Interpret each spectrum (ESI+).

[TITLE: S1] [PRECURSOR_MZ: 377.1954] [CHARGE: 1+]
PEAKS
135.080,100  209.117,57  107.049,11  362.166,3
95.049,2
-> [M+H]+ of C21H28O6, probably Bisphenol A bis(2,3-dihydroxypropyl) ether, CC(C)(c1ccc(OCC(O)CO)cc1)c1ccc(OCC(O)CO)cc1. Confidence 0.85. Elutes at 142 s.
Possible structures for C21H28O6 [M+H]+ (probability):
- Bisphenol A bis(2,3-dihydroxypropyl) ether, CC(C)(c1ccc(OCC(O)CO)cc1)c1ccc(OCC(O)CO)cc1 (0.85)
- other (0.15)
Annotated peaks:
- m/z 107.049 C7H7O+
- m/z 135.080 C9H11O+
- m/z 209.117 C12H17O3+ (piece *C(C)(C)c1ccc(OCC(O)CO)cc1)

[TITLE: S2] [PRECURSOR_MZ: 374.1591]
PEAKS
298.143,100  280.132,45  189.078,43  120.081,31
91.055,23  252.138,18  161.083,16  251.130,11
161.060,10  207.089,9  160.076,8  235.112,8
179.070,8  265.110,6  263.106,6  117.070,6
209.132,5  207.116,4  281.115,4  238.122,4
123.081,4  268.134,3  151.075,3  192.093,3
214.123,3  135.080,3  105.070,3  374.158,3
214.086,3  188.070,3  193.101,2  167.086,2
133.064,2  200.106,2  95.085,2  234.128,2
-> Likely formula C20H23NO6 ([M+H]+, ion C20H24NO6+). Confidence 0.80. Elutes at 145 s.
Annotated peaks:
- m/z 91.055 C7H7+
- m/z 117.070 C9H9+
- m/z 120.081 C8H10N+
- m/z 160.076 C10H10NO+
- m/z 161.060 C10H9O2+
- m/z 161.083 C10H11NO+•
- m/z 179.070 C10H11O3+
- m/z 189.078 C11H11NO2+•
- m/z 235.112 C17H15O+
- m/z 251.130 C14H19O4+
- m/z 252.138 C17H18NO+
- m/z 263.106 C18H15O2+
- m/z 265.110 C14H17O5+
- m/z 280.132 C18H18NO2+ (C2H6O4 lost)
- m/z 298.143 C18H20NO3+ (C2H4O3 lost)
- m/z 374.158 C20H24NO6+ (precursor)

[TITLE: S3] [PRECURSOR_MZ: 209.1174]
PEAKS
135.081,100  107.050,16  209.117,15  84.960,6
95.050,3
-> The ion is C12H17O3+. This scan alone may not settle the call. Confidence 0.95. Elutes at 141 s.
Annotated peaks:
- m/z 107.050 C7H7O+
- m/z 135.081 C9H11O+ (C3H6O2 lost)
- m/z 209.117 C12H17O3+ (precursor)

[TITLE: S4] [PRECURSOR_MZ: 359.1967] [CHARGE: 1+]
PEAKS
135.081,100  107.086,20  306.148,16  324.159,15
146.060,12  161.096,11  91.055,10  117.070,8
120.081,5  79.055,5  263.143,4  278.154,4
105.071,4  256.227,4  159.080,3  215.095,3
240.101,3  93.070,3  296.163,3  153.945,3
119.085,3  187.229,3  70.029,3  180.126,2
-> Likely formula C20H23NO4 ([M+NH4]+, ion C20H27N2O4+). Confidence 0.86. Elutes at 118 s.
Annotated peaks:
- m/z 79.055 C6H7+
- m/z 91.055 C7H7+
- m/z 107.086 C8H11+
- m/z 117.070 C9H9+
- m/z 120.081 C8H10N+
- m/z 135.081 C9H11O+
- m/z 146.060 C9H8NO+
- m/z 161.096 C11H13O+
- m/z 263.143 C19H19O+ (CH8N2O3 lost)
- m/z 278.154 C19H20NO+ (CH7NO3 lost)
- m/z 306.148 C20H20NO2+ (2 H2O + NH3 lost)
- m/z 324.159 C20H22NO3+ (H2O + NH3 lost)

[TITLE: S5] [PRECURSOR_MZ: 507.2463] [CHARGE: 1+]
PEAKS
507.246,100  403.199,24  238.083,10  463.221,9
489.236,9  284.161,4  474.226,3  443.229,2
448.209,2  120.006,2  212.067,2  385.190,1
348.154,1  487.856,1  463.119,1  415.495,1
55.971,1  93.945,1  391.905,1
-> Ion formula probably C27H36N2NaO6+. This ion alone may not settle the call. Confidence 0.82. Elutes at 139 s.
Annotated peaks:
- m/z 120.006 C4H3NNaO2+
- m/z 403.199 C23H28N2NaO3+
- m/z 448.209 C25H31NNaO5+ (C2H5NO lost)
- m/z 463.221 C25H32N2NaO5+ (C2H4O lost)
- m/z 489.236 C27H34N2NaO5+ (H2O lost)
- m/z 507.246 C27H36N2NaO6+ (precursor)

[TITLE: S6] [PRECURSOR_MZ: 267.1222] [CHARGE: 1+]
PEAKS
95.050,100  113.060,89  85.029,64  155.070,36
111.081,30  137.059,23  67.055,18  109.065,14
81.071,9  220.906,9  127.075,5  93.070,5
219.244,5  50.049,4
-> Likely formula C14H18O5 ([M+H]+, ion C14H19O5+). Confidence 0.87. Elutes at 127 s.
Annotated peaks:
- m/z 67.055 C5H7+
- m/z 81.071 C6H9+
- m/z 85.029 C4H5O2+
- m/z 93.070 C7H9+
- m/z 95.050 C6H7O+
- m/z 109.065 C7H9O+
- m/z 111.081 C7H11O+
- m/z 113.060 C6H9O2+
- m/z 127.075 C7H11O2+
- m/z 137.059 C8H9O2+
- m/z 155.070 C8H11O3+

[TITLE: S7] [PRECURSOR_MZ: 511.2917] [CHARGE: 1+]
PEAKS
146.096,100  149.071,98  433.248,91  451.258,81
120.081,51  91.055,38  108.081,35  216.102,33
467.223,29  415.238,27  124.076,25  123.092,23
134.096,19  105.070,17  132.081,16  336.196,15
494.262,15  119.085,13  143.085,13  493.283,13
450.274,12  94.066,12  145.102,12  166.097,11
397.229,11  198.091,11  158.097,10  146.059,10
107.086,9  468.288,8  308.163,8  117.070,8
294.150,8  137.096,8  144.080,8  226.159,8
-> Mass differences fit H2O to 493.283, C6H6 to 433.248. Ranked ion formulas (unconfirmed): C28H39N4O5+ (92% of fragment height). If right, neutral C28H38N4O5, [M+H]+. Assuming C28H39N4O5+: fragments: 493.283 C28H37N4O4+, 468.288 C27H38N3O4+, 451.258 C27H35N2O4+, 450.274 C27H36N3O3+, 415.238 C27H31N2O2+, 397.229 C27H29N2O+, 336.196 C22H26NO2+, 294.150 C19H20NO2+, 226.159 C16H20N+, 216.102 C13H14NO2+, 198.091 C13H12NO+, 166.097 C8H12N3O+, 158.097 C11H12N+, 149.071 C8H9N2O+, 146.096 C10H12N+, 145.102 C11H13+, 144.080 C10H10N+, 143.085 C11H11+, 137.096 C9H13O+, 134.096 C9H12N+, 132.081 C9H10N+, 124.076 C7H10NO+, 123.092 C7H11N2+, 120.081 C8H10N+, 119.085 C9H11+, 117.070 C9H9+, 108.081 C7H10N+, 107.086 C8H11+, 105.070 C8H9+, 94.066 C6H8N+, 91.055 C7H7+. Elutes at 124 s.

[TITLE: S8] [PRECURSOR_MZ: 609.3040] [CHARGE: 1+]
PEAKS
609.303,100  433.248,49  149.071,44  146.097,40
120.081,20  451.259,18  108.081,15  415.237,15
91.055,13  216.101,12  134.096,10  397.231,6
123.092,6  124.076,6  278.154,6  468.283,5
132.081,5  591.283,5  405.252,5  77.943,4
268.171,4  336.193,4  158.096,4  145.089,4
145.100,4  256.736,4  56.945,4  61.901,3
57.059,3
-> Low-mass fragments fit 146.097 C10H12N+, 134.096 C9H12N+, 132.081 C9H10N+, 123.092 C7H11N2+, 120.081 C8H10N+, 108.081 C7H10N+, 91.055 C7H7+. Commonly read as 120.081 (phenylalanine immonium), 91.055 (benzyl or tropylium), though other structures fit. Elutes at 121 s.

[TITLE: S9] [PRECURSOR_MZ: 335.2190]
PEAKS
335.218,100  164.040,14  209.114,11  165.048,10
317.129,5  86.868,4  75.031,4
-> Ion formula probably C18H32NaO4+. Elutes at 131 s.

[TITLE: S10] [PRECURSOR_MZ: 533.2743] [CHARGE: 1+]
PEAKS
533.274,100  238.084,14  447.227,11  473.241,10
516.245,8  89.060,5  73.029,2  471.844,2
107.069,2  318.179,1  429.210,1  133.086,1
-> Low-mass fragments fit 89.060 C4H9O2+, 73.029 C3H5O2+. Commonly read as 89.060 (polyethylene glycol unit), though other structures fit. Ranked ion formulas (unconfirmed): C28H38N4NaO5+ (94% of fragment height). Elutes at 123 s.

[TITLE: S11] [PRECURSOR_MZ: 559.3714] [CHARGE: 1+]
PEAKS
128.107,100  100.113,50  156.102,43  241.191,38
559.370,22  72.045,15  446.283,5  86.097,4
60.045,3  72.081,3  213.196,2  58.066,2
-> Low-mass fragments fit 100.113 C6H14N+, 72.045 C3H6NO+. Ranked ion formulas (unconfirmed): C32H51N2O6+ (100% of fragment height). Elutes at 140 s.

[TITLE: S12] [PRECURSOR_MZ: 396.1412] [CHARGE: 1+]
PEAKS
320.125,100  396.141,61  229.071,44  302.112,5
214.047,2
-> Likely formula C20H23NO6 ([M+Na]+, ion C20H23NNaO6+). This ion alone may not settle the call. Confidence 0.74. Elutes at 145 s.
Annotated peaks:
- m/z 229.071 C10H13O6+
- m/z 320.125 C18H19NNaO3+ (C2H4O3 lost)
- m/z 396.141 C20H23NNaO6+ (precursor)

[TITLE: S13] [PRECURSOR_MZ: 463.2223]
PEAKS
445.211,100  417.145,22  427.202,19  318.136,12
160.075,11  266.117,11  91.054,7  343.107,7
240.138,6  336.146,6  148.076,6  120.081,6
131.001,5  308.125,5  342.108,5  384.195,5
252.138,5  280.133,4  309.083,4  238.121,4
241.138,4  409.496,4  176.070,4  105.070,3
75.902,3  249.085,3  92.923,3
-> Likely formula C27H30N2O5 ([M+H]+, ion C27H31N2O5+). Confidence 0.73. Elutes at 143 s.
Annotated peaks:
- m/z 91.054 C7H7+
- m/z 120.081 C8H10N+
- m/z 148.076 C9H10NO+
- m/z 160.075 C10H10NO+
- m/z 240.138 C16H18NO+
- m/z 252.138 C17H18NO+
- m/z 266.117 C17H16NO2+
- m/z 280.133 C18H18NO2+
- m/z 318.136 C17H20NO5+
- m/z 427.202 C27H27N2O3+ (2 H2O lost)
- m/z 445.211 C27H29N2O4+ (H2O lost)

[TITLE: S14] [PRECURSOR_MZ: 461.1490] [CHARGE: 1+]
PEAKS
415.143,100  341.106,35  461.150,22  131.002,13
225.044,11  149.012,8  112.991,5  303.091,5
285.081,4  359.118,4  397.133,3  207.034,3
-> Mass differences fit CH2O2 to 415.143. Ranked ion formulas (unconfirmed): C21H25N4O6S+ (97% of fragment height). Elutes at 141 s.

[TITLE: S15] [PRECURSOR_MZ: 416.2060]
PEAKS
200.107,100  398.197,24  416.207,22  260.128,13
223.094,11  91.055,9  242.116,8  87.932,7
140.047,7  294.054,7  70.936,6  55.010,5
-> Ion formula probably C23H30NO6+. Confidence 0.88. Elutes at 123 s.
Annotated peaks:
- m/z 91.055 C7H7+
- m/z 200.107 C13H14NO+
- m/z 260.128 C15H18NO3+
- m/z 398.197 C23H28NO5+ (H2O lost)
- m/z 416.207 C23H30NO6+ (precursor)

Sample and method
Organism or sample type: Solanum tuberosum
Acquired on: Orbitrap
Sample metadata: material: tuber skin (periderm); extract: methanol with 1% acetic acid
